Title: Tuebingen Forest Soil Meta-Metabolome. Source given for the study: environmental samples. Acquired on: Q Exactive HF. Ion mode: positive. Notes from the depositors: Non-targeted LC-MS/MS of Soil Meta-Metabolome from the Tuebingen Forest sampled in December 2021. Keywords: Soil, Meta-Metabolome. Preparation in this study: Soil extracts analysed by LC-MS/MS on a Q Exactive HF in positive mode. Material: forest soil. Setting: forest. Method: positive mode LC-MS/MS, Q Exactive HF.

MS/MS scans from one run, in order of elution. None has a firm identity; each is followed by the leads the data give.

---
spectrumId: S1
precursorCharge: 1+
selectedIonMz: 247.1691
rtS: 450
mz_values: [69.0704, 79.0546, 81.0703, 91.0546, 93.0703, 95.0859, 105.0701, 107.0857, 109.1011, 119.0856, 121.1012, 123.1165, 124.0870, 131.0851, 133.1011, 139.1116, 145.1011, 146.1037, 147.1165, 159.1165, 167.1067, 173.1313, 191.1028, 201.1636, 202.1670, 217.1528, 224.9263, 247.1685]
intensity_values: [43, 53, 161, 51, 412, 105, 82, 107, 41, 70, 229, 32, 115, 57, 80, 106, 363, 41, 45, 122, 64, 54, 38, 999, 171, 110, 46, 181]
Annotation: C16H23O2+; most likely C16H22O2 as [M+H]+. No structure assigned.
Peaks: m/z 247.1685 precursor; m/z 201.1636 C15H21+ loss of CH2O2; m/z 167.1067 C10H15O2+ loss of C6H8; m/z 139.1116 C9H15O+ loss of C7H8O; m/z 119.0856 C9H11+ loss of C7H12O2; m/z 109.1011 C8H13+ loss of C8H10O2; m/z 107.0857 C8H11+ loss of C8H12O2; m/z 105.0701 C8H9+ loss of C8H14O2; m/z 95.0859 C7H11+ loss of C9H12O2; m/z 93.0703 C7H9+ loss of C9H14O2; m/z 91.0546 C7H7+ loss of C9H16O2; m/z 81.0703 C6H9+ loss of C10H14O2; m/z 79.0546 C6H7+ loss of C10H16O2; m/z 69.0704 C5H9+ loss of C11H14O2

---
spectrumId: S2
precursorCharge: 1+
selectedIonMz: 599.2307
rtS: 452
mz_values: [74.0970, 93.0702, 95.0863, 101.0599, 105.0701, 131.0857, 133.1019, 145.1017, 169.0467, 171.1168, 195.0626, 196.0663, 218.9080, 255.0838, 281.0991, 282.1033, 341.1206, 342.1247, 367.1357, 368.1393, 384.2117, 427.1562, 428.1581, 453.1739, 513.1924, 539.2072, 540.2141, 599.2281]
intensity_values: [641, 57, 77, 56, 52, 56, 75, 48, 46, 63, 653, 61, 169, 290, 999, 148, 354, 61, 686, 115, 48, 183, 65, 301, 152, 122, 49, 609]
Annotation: Mass differences fit C6H10O4 to 453.1739. Low-mass fragments fit 105.0701 C8H9+, 101.0599 C5H9O2+, 93.0702 C7H9+.

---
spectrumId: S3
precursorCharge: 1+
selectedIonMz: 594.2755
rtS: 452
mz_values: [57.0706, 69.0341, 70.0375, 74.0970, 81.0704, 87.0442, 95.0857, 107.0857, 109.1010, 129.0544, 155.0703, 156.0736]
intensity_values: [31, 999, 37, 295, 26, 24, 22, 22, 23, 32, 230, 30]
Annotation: Tentative composition C26H44NO14+.
Peaks: m/z 155.0703 C8H11O3+; m/z 69.0341 C4H5O+

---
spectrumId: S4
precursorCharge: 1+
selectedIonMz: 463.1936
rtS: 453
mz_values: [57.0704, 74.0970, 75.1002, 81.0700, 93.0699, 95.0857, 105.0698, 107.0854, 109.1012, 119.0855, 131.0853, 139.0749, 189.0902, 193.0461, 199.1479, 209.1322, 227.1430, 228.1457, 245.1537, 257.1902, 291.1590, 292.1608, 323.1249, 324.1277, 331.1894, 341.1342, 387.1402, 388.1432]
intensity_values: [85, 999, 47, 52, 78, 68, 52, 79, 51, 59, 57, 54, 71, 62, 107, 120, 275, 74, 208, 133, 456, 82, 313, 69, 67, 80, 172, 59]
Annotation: Tentative composition C22H32NaO9+. This ion alone may not settle the call.

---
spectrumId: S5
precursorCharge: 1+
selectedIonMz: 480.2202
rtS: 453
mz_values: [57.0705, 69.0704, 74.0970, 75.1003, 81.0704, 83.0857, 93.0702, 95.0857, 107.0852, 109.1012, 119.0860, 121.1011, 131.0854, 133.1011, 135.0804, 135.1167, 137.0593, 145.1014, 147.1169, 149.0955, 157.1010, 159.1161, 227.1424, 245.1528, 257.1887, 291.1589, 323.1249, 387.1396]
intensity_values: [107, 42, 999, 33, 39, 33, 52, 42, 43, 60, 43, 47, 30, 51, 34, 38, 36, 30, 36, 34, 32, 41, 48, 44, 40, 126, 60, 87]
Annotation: Low-mass fragments fit 109.1012 C8H13+, 93.0702 C7H9+.

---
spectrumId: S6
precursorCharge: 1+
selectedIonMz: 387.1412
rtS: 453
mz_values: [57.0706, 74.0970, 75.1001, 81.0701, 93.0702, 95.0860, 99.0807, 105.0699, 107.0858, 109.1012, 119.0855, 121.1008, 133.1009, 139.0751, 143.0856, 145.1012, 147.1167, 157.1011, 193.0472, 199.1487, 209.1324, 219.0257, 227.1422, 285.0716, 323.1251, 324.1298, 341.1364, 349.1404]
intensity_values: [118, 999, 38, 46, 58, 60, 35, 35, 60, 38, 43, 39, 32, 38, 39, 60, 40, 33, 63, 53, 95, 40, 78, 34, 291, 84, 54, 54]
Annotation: Mass differences fit CH2O2 + H2O to 323.1251. Low-mass fragments fit 107.0858 C8H11+, 95.0860 C7H11+, 93.0702 C7H9+.

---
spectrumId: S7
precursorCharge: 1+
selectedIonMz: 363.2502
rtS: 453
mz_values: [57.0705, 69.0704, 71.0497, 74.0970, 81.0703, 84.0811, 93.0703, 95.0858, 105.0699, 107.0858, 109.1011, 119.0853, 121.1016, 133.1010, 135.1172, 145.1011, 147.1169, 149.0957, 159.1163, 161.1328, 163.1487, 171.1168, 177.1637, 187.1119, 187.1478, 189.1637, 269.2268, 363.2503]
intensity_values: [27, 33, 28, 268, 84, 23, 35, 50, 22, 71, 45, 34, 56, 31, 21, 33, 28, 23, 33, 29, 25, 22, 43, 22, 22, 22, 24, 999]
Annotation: C20H36NaO4+; most likely C20H36O4 as [M+Na]+. No structure assigned.
Peaks: m/z 363.2503 precursor; m/z 269.2268 C20H29+ loss of H7NaO4; m/z 189.1637 C14H21+ loss of C6H15NaO4; m/z 187.1478 C14H19+ loss of C6H17NaO4; m/z 187.1119 C13H15O+ loss of C7H21NaO3; m/z 177.1637 C13H21+ loss of C7H15NaO4; m/z 163.1487 C12H19+; m/z 161.1328 C12H17+; m/z 149.0957 C10H13O+; m/z 119.0853 C9H11+; m/z 109.1011 C8H13+; m/z 107.0858 C8H11+; m/z 105.0699 C8H9+; m/z 95.0858 C7H11+; m/z 93.0703 C7H9+; m/z 81.0703 C6H9+; m/z 71.0497 C4H7O+; m/z 69.0704 C5H9+; m/z 57.0705 C4H9+

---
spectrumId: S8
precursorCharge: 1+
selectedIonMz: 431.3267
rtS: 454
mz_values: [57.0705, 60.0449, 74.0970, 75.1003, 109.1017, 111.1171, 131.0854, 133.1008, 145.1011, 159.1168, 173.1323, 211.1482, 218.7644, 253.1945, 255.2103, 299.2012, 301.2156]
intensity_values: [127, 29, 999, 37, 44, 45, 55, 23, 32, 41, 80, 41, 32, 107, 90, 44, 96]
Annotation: Tentative composition C26H43N2O3+.
Peaks: m/z 301.2156 C20H29O2+ loss of C6H14N2O; m/z 299.2012 C20H27O2+ loss of C6H16N2O; m/z 255.2103 C19H27+ loss of C7H16N2O3; m/z 253.1945 C19H25+ loss of C7H18N2O3; m/z 211.1482 C16H19+; m/z 111.1171 C8H15+; m/z 109.1017 C8H13+; m/z 74.0970 C4H12N+; m/z 57.0705 C4H9+

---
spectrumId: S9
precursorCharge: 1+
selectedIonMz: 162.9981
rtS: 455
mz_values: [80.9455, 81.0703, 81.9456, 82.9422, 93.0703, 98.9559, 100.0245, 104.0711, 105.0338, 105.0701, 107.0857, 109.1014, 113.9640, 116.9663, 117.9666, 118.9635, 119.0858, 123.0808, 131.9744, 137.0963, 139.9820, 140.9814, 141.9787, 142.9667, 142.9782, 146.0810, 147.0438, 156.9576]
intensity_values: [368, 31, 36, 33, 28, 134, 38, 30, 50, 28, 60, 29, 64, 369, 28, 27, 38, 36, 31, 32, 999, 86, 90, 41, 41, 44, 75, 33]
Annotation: Reads as inorganic or metal-containing ion.

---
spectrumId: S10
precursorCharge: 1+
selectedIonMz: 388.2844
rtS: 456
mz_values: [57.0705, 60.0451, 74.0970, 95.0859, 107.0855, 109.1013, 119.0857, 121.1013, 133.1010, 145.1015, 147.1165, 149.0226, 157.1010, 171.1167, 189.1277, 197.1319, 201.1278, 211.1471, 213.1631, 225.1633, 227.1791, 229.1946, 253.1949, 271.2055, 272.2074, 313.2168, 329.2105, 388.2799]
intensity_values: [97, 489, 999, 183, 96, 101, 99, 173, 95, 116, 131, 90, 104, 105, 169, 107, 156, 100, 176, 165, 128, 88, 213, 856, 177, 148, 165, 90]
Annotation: Tentative composition C24H38NO3+.
Peaks: m/z 329.2105 C21H29O3+ loss of C3H9N; m/z 313.2168 C21H29O2+ loss of C3H9NO; m/z 271.2055 C19H27O+ loss of C5H11NO2; m/z 253.1949 C19H25+ loss of C5H13NO3; m/z 229.1946 C17H25+ loss of C7H13NO3; m/z 227.1791 C17H23+ loss of C7H15NO3; m/z 225.1633 C17H21+ loss of C7H17NO3; m/z 213.1631 C16H21+ loss of C8H17NO3; m/z 201.1278 C14H17O+ loss of C10H21NO2; m/z 197.1319 C15H17+ loss of C9H21NO3; m/z 189.1277 C13H17O+ loss of C11H21NO2; m/z 157.1010 C12H13+; m/z 149.0226 C8H5O3+; m/z 119.0857 C9H11+; m/z 109.1013 C8H13+; m/z 107.0855 C8H11+; m/z 95.0859 C7H11+; m/z 74.0970 C4H12N+; m/z 60.0451 C2H6NO+; m/z 57.0705 C4H9+

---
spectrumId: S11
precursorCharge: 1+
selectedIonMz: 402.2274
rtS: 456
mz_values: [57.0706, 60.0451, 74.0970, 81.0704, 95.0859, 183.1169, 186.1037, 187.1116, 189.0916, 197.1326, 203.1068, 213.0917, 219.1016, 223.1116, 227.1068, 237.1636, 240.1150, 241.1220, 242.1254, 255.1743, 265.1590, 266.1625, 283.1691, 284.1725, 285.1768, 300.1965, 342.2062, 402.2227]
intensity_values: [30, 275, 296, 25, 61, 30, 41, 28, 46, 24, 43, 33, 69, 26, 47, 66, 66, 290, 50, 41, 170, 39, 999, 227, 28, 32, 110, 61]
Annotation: C23H32NO5+; most likely C23H31NO5 as [M+H]+. No structure assigned.
Peaks: m/z 342.2062 C21H28NO3+ loss of C2H4O2; m/z 283.1691 C19H23O2+ loss of C4H9NO3; m/z 265.1590 C19H21O+ loss of C4H11NO4; m/z 255.1743 C18H23O+ loss of C5H9NO4; m/z 241.1220 C16H17O2+ loss of C7H15NO3; m/z 237.1636 C18H21+ loss of C5H11NO5; m/z 227.1068 C15H15O2+ loss of C8H17NO3; m/z 219.1016 C13H15O3+ loss of C10H17NO2; m/z 203.1068 C13H15O2+ loss of C10H17NO3; m/z 189.0916 C12H13O2+; m/z 95.0859 C7H11+; m/z 74.0970 C4H12N+; m/z 60.0451 C2H6NO+

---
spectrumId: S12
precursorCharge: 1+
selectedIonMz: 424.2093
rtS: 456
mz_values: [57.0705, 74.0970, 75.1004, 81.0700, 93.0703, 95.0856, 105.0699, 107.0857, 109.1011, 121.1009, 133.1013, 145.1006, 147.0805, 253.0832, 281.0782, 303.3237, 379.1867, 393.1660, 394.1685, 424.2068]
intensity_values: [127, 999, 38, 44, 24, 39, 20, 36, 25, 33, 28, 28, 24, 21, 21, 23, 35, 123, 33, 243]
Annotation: C23H31NNaO5+; most likely C23H31NO5 as [M+Na]+. No structure assigned. This ion alone may not settle the call.
Peaks: m/z 424.2068 precursor; m/z 81.0700 C6H9+; m/z 74.0970 C4H12N+; m/z 57.0705 C4H9+

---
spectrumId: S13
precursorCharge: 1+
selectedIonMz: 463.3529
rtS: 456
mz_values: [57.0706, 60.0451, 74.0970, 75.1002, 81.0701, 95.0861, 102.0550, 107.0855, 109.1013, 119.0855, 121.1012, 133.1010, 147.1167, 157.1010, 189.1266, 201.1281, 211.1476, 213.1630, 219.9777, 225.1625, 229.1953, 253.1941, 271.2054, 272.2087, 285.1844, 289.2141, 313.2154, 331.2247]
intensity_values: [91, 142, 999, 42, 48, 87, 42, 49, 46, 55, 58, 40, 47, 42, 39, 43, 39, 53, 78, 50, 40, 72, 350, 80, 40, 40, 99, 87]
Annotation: Low-mass fragments fit 119.0855 C9H11+.

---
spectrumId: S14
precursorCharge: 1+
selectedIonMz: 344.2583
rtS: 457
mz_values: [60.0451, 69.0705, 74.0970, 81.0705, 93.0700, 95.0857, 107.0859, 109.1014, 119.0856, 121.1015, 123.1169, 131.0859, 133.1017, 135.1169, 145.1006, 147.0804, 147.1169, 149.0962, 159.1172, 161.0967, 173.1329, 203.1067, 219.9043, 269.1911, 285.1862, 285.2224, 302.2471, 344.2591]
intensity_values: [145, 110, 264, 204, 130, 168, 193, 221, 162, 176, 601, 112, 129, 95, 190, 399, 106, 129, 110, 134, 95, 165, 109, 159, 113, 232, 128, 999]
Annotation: C22H34NO2+; most likely C22H33NO2 as [M+H]+. No structure assigned.
Peaks: m/z 344.2591 precursor; m/z 302.2471 C20H32NO+ loss of C2H2O; m/z 285.2224 C20H29O+ loss of C2H5NO; m/z 269.1911 C19H25O+ loss of C3H9NO; m/z 203.1067 C13H15O2+ loss of C9H19N; m/z 161.0967 C11H13O+ loss of C11H21NO; m/z 149.0962 C10H13O+ loss of C12H21NO; m/z 147.0804 C10H11O+ loss of C12H23NO; m/z 123.1169 C9H15+; m/z 119.0856 C9H11+; m/z 109.1014 C8H13+; m/z 107.0859 C8H11+; m/z 95.0857 C7H11+; m/z 93.0700 C7H9+; m/z 81.0705 C6H9+; m/z 74.0970 C4H12N+; m/z 69.0705 C5H9+; m/z 60.0451 C2H6NO+

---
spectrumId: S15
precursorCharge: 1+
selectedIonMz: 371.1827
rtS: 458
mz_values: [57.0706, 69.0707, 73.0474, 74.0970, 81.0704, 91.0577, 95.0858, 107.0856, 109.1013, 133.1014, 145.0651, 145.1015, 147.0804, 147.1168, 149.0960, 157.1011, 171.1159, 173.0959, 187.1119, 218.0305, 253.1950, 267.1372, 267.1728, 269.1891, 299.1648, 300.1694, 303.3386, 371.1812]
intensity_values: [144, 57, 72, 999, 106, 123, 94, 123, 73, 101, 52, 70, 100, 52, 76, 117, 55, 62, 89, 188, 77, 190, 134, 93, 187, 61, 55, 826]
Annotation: Tentative composition C20H28NaO5+. This scan alone may not settle the call.
